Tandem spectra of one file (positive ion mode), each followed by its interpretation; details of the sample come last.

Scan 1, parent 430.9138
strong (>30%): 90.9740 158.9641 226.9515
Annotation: Likely salt cluster ion: C6H6O12Na7+. Confidence 0.84. Retention time: 1473 s.

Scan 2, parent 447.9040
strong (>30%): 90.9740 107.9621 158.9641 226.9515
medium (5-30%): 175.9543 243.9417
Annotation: Likely inorganic or metal-containing ion. Confidence 0.80. Retention time: 1473 s.

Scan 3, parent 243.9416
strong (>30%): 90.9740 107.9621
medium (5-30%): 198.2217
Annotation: Likely inorganic or metal-containing ion. Confidence 0.80. Retention time: 1472 s.

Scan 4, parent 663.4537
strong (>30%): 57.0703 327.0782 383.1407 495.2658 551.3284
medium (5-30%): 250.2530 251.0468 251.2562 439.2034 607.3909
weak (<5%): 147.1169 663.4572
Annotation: Best ion formula, uncertain: C42H64O4P+. The call may need more than this one scan. Retention time: 1469 s.

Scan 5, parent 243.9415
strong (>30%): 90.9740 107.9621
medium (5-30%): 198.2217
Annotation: Likely inorganic or metal-containing ion. Confidence 0.80. Retention time: 1477 s.

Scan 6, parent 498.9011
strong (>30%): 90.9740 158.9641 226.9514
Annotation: Likely salt cluster ion: C7H3O10F6Na6+. Confidence 0.96. Retention time: 1473 s.

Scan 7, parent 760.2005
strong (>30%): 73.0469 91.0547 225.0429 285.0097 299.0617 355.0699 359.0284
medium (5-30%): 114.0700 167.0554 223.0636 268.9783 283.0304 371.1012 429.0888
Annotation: Likely siloxane background ion. Confidence 0.95. Retention time: 1477 s.

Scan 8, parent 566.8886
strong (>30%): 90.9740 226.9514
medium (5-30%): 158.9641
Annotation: Likely inorganic or metal-containing ion. Confidence 0.80. Retention time: 1476 s.

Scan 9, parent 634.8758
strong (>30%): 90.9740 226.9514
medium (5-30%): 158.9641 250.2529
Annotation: Likely inorganic or metal-containing ion. Confidence 0.80. Retention time: 1469 s.

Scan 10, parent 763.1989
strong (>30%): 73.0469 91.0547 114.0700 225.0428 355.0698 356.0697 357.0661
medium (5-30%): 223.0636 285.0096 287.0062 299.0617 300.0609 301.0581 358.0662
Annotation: No formula scored well. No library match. Retention time: 1473 s.

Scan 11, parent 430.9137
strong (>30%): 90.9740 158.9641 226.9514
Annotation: Likely salt cluster ion: C6H6O12Na7+. Confidence 0.84. Retention time: 1477 s.

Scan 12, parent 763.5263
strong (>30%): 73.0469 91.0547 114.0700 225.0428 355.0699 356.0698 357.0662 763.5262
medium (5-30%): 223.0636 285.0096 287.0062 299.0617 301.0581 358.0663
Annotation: Best ion formula, uncertain: C44H76O8P+. Another ion of the same compound would help confirm this. Retention time: 1474 s.

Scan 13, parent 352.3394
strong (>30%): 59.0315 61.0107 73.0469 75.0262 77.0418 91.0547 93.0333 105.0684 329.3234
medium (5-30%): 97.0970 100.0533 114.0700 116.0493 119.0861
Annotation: By mass alone: 93.0333 C6H5O+. No formula scored well. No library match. Retention time: 1472 s.

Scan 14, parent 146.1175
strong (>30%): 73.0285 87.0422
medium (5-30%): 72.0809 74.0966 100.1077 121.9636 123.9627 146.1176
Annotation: Ion formula C7H16NO2+; adduct and structure open. Some main peaks are unassigned, so the spectrum may be mixed. Retention time: 1471 s.

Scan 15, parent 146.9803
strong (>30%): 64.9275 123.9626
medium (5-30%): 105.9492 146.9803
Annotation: Likely magnesium adduct ion: MgC2H4N2O2Cl+. Confidence 0.69. Retention time: 1476 s.

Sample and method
Organism or sample type: Caenorhabditis elegans
Mass spectrometer: Q Exactive HF
Study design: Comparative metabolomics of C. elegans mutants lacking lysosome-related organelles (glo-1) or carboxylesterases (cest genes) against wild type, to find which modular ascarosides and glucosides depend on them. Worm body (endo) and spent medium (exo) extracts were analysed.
Sample: material: worm body (endo-metabolome); genotype: cest-33 mutant; method: positive ion mode
Data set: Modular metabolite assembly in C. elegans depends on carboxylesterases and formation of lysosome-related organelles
Keywords: metabolomics, C. elegans, carboxylesterase, biosynthesis, Lysosome related organelles, Gut granules
MassIVE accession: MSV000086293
